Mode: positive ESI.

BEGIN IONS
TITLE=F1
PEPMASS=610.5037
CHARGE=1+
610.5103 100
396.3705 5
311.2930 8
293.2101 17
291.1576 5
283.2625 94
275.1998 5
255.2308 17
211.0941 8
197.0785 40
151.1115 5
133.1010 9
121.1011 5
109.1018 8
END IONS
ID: Low-mass fragments fit 151.1115 C10H15O+, 133.1010 C10H13+, 121.1011 C9H13+, 109.1018 C8H13+. No confident formula. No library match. Observed at 8.3 min.

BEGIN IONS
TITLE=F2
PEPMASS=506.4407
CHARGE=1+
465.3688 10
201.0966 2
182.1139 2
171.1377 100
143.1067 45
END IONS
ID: Low-mass fragments fit 171.1377 C10H19O2+, 143.1067 C8H15O2+. No confident formula. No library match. Observed at 8.0 min.

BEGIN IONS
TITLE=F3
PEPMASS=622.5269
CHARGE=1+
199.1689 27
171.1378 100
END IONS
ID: Low-mass fragments fit 171.1378 C10H19O2+. No confident formula. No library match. Observed at 8.2 min.

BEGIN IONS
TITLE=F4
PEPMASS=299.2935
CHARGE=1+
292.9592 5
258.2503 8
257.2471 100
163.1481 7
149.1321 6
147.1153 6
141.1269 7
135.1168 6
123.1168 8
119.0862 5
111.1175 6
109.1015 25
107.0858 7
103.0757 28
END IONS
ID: Low-mass fragments fit 103.0757 C5H11O2+. No confident formula. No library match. Observed at 8.2 min.

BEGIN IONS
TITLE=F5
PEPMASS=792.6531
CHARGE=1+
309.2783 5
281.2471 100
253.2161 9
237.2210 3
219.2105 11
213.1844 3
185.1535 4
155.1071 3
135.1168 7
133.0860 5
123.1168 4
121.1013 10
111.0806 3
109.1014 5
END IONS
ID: Low-mass fragments fit 135.1168 C10H15+, 133.0860 C6H13O3+, 121.1013 C9H13+. No confident formula. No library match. Observed at 8.7 min.

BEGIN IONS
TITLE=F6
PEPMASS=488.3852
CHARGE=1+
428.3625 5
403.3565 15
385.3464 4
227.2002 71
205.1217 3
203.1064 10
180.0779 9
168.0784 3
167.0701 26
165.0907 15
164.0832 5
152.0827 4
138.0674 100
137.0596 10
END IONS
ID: No confident formula. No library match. Observed at 8.7 min.

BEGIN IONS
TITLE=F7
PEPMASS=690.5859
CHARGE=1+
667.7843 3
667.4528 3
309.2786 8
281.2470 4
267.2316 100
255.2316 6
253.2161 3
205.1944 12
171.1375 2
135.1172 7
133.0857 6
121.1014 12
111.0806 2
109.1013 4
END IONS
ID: Low-mass fragments fit 135.1172 C10H15+, 133.0857 C6H13O3+, 121.1014 C9H13+. No confident formula. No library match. Observed at 8.7 min.

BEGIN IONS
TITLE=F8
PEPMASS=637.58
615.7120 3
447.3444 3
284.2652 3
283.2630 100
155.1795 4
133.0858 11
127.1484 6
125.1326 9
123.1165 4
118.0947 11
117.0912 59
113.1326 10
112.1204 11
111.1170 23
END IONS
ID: Low-mass fragments fit 133.0858 C6H13O3+, 127.1484 C9H19+, 125.1326 C9H17+, 117.0912 C6H13O2+, 113.1326 C8H17+, 111.1170 C8H15+. No confident formula. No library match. Observed at 8.8 min.

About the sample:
Organisms in the study include: Homo sapiens, Felis catus
Instrument: qExactive
Study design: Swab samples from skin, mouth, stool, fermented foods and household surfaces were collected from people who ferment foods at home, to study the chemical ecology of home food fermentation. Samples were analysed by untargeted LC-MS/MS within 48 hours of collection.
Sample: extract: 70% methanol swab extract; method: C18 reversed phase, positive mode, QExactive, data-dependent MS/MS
Dataset: Fermentation Festival Samples GNPS
